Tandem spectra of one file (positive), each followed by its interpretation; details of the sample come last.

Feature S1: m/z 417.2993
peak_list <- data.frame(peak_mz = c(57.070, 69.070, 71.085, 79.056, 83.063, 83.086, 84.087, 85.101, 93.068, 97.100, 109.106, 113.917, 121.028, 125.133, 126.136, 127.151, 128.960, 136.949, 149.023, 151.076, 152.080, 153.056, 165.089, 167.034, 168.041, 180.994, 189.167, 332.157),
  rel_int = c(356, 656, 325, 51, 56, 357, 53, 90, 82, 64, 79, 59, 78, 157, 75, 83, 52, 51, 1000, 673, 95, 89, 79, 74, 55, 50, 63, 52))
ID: Fragments: 151.076 C9H11O2+, 149.023 C8H5O3+. Tentative composition C26H41O4+. (p = 0.57). It comes off at 24.8 min.

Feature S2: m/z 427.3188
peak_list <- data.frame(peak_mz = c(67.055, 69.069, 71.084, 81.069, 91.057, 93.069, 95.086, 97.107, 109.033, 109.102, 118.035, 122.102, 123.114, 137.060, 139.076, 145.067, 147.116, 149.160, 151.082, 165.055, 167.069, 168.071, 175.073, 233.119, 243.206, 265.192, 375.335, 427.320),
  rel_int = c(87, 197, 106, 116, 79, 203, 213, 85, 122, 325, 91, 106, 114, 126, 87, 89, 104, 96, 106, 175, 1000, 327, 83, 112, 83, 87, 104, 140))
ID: Main product ions: 167.069 C9H11O3+, 165.055 C9H9O3+, 109.102 C8H13+, 95.086 C7H11+, 93.069 C7H9+, 69.069 C5H9+. Tentative composition C28H43O3+. Class: Prenol lipids. (p = 0.86). It comes off at 24.8 min.
Possible structures for C28H42O3 [M+H]+ (probability): 14% CC(C)=CCCC(C)=CCCC(C)=CCCC1(C)CCc2c(C)c(C)c(O)c(O)c2O1 | 11% CC(C)=CCCC(C)=CCCC(C)=CCCC1(C)CCc2c(C)c(OO)cc(C)c2O1 | 7% CC(C)=CCCC(C)=CCCC(C)=CCCC1(C)CCc2cc(OO)c(C)c(C)c2O1 | 7% CC(C)=CCCC(C)=CCCC(C)=CCCC1(C)CCC2(CC(=O)C(C)=C(C)C2=O)O1 | 61% not listed

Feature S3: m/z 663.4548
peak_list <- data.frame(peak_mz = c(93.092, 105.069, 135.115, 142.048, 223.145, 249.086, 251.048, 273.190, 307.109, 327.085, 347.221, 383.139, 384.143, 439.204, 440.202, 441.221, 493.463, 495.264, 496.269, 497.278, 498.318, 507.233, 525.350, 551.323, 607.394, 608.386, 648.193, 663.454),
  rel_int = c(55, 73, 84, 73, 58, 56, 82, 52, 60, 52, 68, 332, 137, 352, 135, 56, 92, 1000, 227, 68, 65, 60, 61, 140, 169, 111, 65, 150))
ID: Precursor loses C4H8 to 607.394. Fragments with one fitting formula: 105.069 C8H9+. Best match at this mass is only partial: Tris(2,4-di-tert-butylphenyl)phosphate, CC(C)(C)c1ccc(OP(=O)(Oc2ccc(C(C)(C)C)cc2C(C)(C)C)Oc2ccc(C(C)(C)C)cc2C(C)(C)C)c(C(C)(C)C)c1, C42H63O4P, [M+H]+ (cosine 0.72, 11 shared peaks). It comes off at 24.8 min.

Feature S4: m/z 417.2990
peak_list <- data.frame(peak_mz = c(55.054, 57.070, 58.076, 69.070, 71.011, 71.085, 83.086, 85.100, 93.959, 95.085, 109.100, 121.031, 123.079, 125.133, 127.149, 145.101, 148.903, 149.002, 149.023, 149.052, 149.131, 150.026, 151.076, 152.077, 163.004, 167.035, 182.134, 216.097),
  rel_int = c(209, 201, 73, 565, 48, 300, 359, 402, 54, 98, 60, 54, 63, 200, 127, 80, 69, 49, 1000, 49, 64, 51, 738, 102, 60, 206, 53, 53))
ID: Assigned ions: 149.023 C8H5O3+, 85.100 C6H13+, 83.086 C6H11+, 71.085 C5H11+, 69.070 C5H9+, 55.054 C4H7+. Tentative composition C26H41O4+. (p = 0.57). It comes off at 24.9 min.

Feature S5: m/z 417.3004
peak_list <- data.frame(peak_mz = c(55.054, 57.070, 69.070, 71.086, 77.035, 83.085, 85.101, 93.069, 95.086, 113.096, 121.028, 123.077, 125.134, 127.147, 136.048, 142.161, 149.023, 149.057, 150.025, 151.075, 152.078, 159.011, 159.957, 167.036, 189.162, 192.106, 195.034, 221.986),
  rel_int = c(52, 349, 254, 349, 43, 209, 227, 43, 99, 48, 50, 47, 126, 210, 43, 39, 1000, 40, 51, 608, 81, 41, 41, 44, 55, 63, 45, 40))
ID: Peaks explained: 151.075 C9H11O2+, 149.023 C8H5O3+, 57.070 C4H9+. Tentative composition C26H41O4+. (p = 0.57). It comes off at 24.9 min.

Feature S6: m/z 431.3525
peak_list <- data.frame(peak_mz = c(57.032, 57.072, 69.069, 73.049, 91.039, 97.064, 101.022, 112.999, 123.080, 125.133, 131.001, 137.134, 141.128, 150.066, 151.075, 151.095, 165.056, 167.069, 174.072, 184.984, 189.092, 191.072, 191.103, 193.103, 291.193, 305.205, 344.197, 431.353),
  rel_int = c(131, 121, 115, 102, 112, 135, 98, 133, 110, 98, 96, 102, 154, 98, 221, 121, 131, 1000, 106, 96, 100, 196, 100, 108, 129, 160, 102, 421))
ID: Ion formula C28H47O3+; adduct and structure open. This scan alone may not settle the call. Some main peaks are unassigned, so the spectrum may be mixed. It comes off at 24.9 min.

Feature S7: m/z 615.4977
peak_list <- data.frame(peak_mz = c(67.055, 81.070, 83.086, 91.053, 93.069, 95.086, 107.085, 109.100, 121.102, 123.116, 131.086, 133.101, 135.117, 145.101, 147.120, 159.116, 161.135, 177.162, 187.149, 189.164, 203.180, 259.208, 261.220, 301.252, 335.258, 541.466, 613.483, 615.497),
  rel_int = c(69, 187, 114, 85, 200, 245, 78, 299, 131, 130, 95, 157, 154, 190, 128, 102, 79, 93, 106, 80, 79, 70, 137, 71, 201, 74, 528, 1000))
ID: Main product ions: 335.258 C21H35O3+, 109.100 C8H13+, 95.086 C7H11+, 93.069 C7H9+. Ion formula C39H67O5+; adduct and structure open. (p = 0.98). It comes off at 24.9 min.

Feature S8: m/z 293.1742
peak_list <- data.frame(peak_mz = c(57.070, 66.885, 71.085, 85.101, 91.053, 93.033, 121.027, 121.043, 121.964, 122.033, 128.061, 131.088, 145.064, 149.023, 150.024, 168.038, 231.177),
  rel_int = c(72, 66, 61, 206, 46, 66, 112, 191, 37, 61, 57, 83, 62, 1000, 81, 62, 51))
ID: Tentative composition C17H25O4+. This scan alone may not settle the call. (p = 0.69). It comes off at 24.9 min.
Possible structures for C17H24O4 [M+H]+ (probability): 7% monoisononyl phthalate, CC(C)CCCCCCOC(=O)c1ccccc1C(=O)O | 4% 2-(4-methyloctoxycarbonyl)benzoic acid, CCCCC(C)CCCOC(=O)c1ccccc1C(=O)O | 4% 2-nonoxycarbonylbenzoic acid, CCCCCCCCCOC(=O)c1ccccc1C(=O)O | 85% not listed

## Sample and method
Source: Nepenthes x ventrata
Instrument: Bruker Daltonics maXis series
Run details: time: 72 h; extract: polar (methanol buffer); material: leaf blade; method: concentrated injection, positive mode; treatment: fed Drosophila melanogaster
Dataset: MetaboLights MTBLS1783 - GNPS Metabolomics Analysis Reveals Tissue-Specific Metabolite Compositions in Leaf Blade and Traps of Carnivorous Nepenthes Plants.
